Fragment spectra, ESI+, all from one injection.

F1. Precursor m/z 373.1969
peak 72.082 29 C4H10N+
peak 86.097 79 C5H12N+
peak 144.066 45 C6H10NO3+
peak 161.092 38 C6H13N2O3+
peak 172.096 28 C8H14NO3+
peak 285.145 357 C13H21N2O5+ (C4H8O2 lost)
peak 286.149 36
peak 299.160 46 C14H23N2O5+ (C3H6O2 lost)
peak 358.173 136 C16H26N2O7+•
peak 373.199 1000 C17H29N2O7+ precursor
Tentative composition C17H29N2O7+. This scan alone may not settle the call. Retention 3.0 min.

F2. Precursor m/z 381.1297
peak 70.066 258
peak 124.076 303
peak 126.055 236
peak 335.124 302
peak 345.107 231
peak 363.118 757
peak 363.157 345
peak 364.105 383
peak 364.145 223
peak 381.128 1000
Mass differences fit NH3 to 364.105, CH2O2 to 335.124. Fragments with one fitting formula: 70.066 C4H8N+. Often a marker: 70.066 (proline immonium); isomers are possible. Retention 3.0 min.

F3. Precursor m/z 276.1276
peak 60.082 66 C3H10N+
peak 85.029 1000 C4H5O2+
peak 98.061 35
peak 115.022 195 C5H7OS+
peak 144.102 37
peak 172.043 57 C7H10NO2S+
peak 217.053 108 C9H13O4S+ (C3H9N lost)
peak 258.150 38
peak 259.109 55
peak 276.126 685 C12H22NO4S+ precursor
Tentative composition C12H22NO4S+. Retention 3.0 min.

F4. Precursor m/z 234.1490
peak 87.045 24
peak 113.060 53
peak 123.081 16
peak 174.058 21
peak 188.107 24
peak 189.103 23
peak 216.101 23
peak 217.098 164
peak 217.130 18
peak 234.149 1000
Tentative composition C14H20NO2+. Retention 3.1 min.

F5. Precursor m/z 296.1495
peak 86.097 374 C5H12N+
peak 120.081 224 C8H10N+
peak 124.076 254 C7H10NO+
peak 235.109 139
peak 251.140 117
peak 277.119 214
peak 278.104 191
peak 279.099 227
peak 279.134 276
peak 296.151 1000 C15H22NO5+ precursor
Tentative composition C15H22NO5+. Retention 3.1 min.

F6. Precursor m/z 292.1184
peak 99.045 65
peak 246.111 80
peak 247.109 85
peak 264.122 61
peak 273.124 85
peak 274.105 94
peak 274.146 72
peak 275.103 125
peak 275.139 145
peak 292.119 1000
The ion is C15H18NO5+. This scan alone may not settle the call. Retention 3.1 min.

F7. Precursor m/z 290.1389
peak 84.045 42 C4H6NO+
peak 99.045 36 C5H7O2+
peak 126.055 71 C6H8NO2+
peak 138.055 110 C7H8NO2+
peak 166.123 56 C10H16NO+
peak 245.130 59
peak 247.108 81
peak 273.087 38
peak 273.124 176
peak 290.140 1000 C16H20NO4+ precursor
The ion is C16H20NO4+. Retention 3.1 min.

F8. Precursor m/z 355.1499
peak 70.066 238 C4H8N+
peak 124.076 153 C7H10NO+
peak 292.119 153 C15H18NO5+ (CH5NO2 lost)
peak 309.107 141
peak 319.129 148 C16H19N2O5+ (2 H2O lost)
peak 320.114 156 C16H18NO6+ (H2O + NH3 lost)
peak 337.103 201
peak 337.140 429 C16H21N2O6+ (H2O lost)
peak 338.126 185 C16H20NO7+ (NH3 lost)
peak 355.151 1000 C16H23N2O7+ precursor
Tentative composition C16H23N2O7+. This ion alone may not settle the call. Retention 3.1 min.

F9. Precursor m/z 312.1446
peak 74.025 206 C2H4NO2+
peak 89.060 173 C4H9O2+
peak 101.060 179 C5H9O2+
peak 124.076 147 C7H10NO+
peak 266.139 166 C14H20NO4+ (CH2O2 lost)
peak 293.114 191
peak 294.095 182
peak 294.138 174
peak 295.131 196
peak 312.145 1000 C15H22NO6+ precursor
Tentative composition C15H22NO6+. This scan alone may not settle the call. Retention 3.1 min.
Ranked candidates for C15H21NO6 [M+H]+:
Domoic acid, CC(=CC=CC(C)C(=O)O)C1CNC(C(=O)O)C1CC(=O)O, p=17%
Isodomoic acid B, CC(=CCC=C(C)C1CNC(C(=O)O)C1CC(=O)O)C(=O)O, p=7%
Isodomoic acid c, C=C(CCC=C(C)C(=O)O)C1CNC(C(=O)O)C1CC(=O)O, p=7%
none of these, p=69%

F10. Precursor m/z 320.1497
peak 180.102 67 C10H14NO2+
peak 246.149 78 C15H20NO2+ (C2H2O3 lost)
peak 258.149 76 C16H20NO2+ (CH2O3 lost)
peak 275.102 52
peak 275.139 53
peak 301.119 67
peak 302.144 91
peak 303.097 96
peak 303.135 171
peak 320.151 1000 C17H22NO5+ precursor
Tentative composition C17H22NO5+. Retention 3.1 min.

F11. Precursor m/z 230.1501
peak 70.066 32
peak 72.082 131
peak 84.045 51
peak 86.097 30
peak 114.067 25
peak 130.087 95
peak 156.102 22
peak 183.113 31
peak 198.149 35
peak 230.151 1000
Fragments with one fitting formula: 86.097 C5H12N+, 84.045 C4H6NO+, 72.082 C4H10N+, 70.066 C4H8N+. Often a marker: 86.097 (leucine or isoleucine immonium), 84.045 (glutamate or glutamine fragment), 70.066 (proline immonium); isomers are possible. Formula candidates: C10H20N3O3+ (87% of fragment height). Retention 3.1 min.

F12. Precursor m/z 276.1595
peak 60.082 42 C3H10N+
peak 85.029 695 C4H5O2+
peak 86.097 33 C5H12N+
peak 98.061 41 C5H8NO+
peak 115.022 135
peak 172.043 69
peak 217.053 71
peak 258.150 41 C16H20NO2+ (H2O lost)
peak 259.106 47
peak 276.160 1000 C16H22NO3+ precursor
Tentative composition C16H22NO3+. Retention 3.1 min.

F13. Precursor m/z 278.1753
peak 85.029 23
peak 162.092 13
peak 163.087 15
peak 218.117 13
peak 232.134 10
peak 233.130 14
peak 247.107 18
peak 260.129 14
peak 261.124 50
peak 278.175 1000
Tentative composition C16H24NO3+. Retention 3.1 min.

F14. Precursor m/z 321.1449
peak 111.044 36 C6H7O2+
peak 246.150 36 C15H20NO2+ (CHNO3 lost)
peak 261.123 29 C14H17N2O3+ (C2H4O2 lost)
peak 275.102 33
peak 275.138 42
peak 289.119 40 C15H17N2O4+ (CH4O lost)
peak 303.098 60
peak 303.134 139 C16H19N2O4+ (H2O lost)
peak 304.122 47
peak 321.146 1000 C16H21N2O5+ precursor
Tentative composition C16H21N2O5+. Retention 3.1 min.

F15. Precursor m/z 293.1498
peak 120.081 100 C8H10N+
peak 124.076 43 C7H10NO+
peak 206.081 42
peak 231.149 47 C14H19N2O+ (CH2O3 lost)
peak 247.108 53 C13H15N2O3+ (C2H6O lost)
peak 249.125 37 C13H17N2O3+ (C2H4O lost)
peak 275.103 104
peak 275.139 155 C15H19N2O3+ (H2O lost)
peak 276.122 56
peak 293.151 1000 C15H21N2O4+ precursor
Tentative composition C15H21N2O4+. Retention 3.1 min.

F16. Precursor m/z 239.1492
peak 89.060 1000 C4H9O2+ (piece *CCOCCO)
peak 107.071 31
peak 133.086 349
peak 166.086 31
peak 177.113 36
peak 194.081 30
peak 194.117 31
peak 221.129 73
peak 222.112 59
peak 222.148 40
[M+H]+ of C10H22O6, probably pentaethylene glycol, OCCOCCOCCOCCOCCO. Class: Organooxygen compounds. Retention 3.1 min.
Ranked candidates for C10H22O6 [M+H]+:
pentaethylene glycol, OCCOCCOCCOCCOCCO, p=76%
none of these, p=24%

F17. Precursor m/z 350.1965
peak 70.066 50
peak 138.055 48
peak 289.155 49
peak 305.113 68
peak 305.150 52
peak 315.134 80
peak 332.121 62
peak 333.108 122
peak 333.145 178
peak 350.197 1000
Tentative composition C19H28NO5+. This scan alone may not settle the call. Retention 3.1 min.

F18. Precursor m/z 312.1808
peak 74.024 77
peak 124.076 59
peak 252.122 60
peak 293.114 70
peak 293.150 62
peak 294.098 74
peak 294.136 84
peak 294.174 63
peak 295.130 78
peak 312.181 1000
Tentative composition C16H26NO5+. This ion alone may not settle the call. Retention 3.1 min.

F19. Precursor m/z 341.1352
peak 70.066 232 C4H8N+
peak 250.109 213 C13H16NO4+ (C2H5NO3 lost)
peak 277.119 209 C14H17N2O4+ (CH2O2 + H2O lost)
peak 278.103 253 C14H16NO5+ (CH5NO2 lost)
peak 296.113 298 C14H18NO6+ (CH3NO lost)
peak 305.113 254 C15H17N2O5+ (2 H2O lost)
peak 323.124 589 C15H19N2O6+ (H2O lost)
peak 323.162 315
peak 324.108 358 C15H18NO7+ (NH3 lost)
peak 341.135 1000 C15H21N2O7+ precursor
Tentative composition C15H21N2O7+. Retention 3.1 min.

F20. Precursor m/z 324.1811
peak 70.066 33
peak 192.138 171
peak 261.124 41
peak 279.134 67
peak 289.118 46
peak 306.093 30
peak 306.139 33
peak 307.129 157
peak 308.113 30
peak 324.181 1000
Tentative composition C17H26NO5+. This ion alone may not settle the call. Retention 3.1 min.

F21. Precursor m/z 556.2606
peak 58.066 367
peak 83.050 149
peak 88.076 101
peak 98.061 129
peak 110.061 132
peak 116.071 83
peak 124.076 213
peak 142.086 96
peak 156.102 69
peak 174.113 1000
Formula candidates: C23H42NO14+ (97% of fragment height). If C23H42NO14+: fragment formulas: 174.113 C8H16NO3+, 156.102 C8H14NO2+, 83.050 C5H7O+. Retention 3.1 min.

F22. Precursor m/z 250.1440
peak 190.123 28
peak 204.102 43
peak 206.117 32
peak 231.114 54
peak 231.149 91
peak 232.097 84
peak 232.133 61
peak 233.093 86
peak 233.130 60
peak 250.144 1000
The ion is C14H20NO3+. Retention 3.1 min.

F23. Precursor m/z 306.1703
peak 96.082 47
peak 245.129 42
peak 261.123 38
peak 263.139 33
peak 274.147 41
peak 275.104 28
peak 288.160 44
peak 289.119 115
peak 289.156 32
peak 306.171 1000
Tentative composition C17H24NO4+. This scan alone may not settle the call. Retention 3.1 min.

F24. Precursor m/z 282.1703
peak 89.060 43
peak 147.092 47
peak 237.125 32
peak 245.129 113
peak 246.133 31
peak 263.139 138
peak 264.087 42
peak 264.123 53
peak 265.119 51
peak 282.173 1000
Tentative composition C15H24NO4+. Retention 3.2 min.

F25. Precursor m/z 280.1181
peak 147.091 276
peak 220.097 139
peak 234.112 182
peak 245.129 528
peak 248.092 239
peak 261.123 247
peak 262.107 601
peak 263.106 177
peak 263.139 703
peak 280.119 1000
Likely formula C14H17NO5 ([M+H]+, ion C14H18NO5+). Retention 3.2 min.

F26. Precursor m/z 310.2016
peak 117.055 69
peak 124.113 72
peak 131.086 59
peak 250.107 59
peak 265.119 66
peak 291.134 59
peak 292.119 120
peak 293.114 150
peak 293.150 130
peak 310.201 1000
Fragments with one fitting formula: 131.086 C10H11+, 124.113 C8H14N+, 117.055 C5H9O3+. Retention 3.2 min.

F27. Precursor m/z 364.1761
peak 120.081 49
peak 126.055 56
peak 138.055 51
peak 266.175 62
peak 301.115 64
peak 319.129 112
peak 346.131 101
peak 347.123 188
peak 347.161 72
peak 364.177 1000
Fragments with one fitting formula: 120.081 C8H10N+. Often a marker: 120.081 (phenylalanine immonium); isomers are possible. Retention 3.2 min.

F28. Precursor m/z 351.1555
peak 289.155 87 C16H21N2O3+ (CH2O3 lost)
peak 305.112 63
peak 305.150 54 C16H21N2O4+ (CH2O2 lost)
peak 315.133 95
peak 319.130 72 C16H19N2O5+ (CH4O lost)
peak 333.107 126
peak 333.145 212 C17H21N2O5+ (H2O lost)
peak 334.091 74
peak 334.132 98 C17H20NO6+ (NH3 lost)
peak 351.156 1000 C17H23N2O6+ precursor
Likely formula C17H22N2O6 ([M+H]+, ion C17H23N2O6+). Retention 3.2 min.

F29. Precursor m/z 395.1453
peak 84.046 173 C4H6NO+
peak 168.067 161 C8H10NO3+
peak 333.146 167 C17H21N2O5+ (CH2O3 lost)
peak 349.141 197 C17H21N2O6+ (CH2O2 lost)
peak 350.128 158
peak 359.122 206
peak 377.135 568 C18H21N2O7+ (H2O lost)
peak 377.177 222
peak 378.117 265
peak 395.145 1000 C18H23N2O8+ precursor
Tentative composition C18H23N2O8+. Retention 3.3 min.

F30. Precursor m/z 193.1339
peak 59.050 14 C3H7O+
peak 105.070 15 C8H9+ (C3H8N2O lost)
peak 133.065 15 C9H9O+ (C2H8N2 lost)
peak 147.081 14 C10H11O+ (CH6N2 lost)
peak 148.075 15
peak 152.095 24 C8H12N2O+•
peak 174.092 16
peak 176.071 24
peak 176.107 59 C11H14NO+ (NH3 lost)
peak 193.134 1000 C11H17N2O+ precursor
Likely formula C11H16N2O ([M+H]+, ion C11H17N2O+). Retention 3.3 min.

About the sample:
Source given for the study: environmental samples
Extract: PPL solid-phase extraction
Method: laboratory 12
Material: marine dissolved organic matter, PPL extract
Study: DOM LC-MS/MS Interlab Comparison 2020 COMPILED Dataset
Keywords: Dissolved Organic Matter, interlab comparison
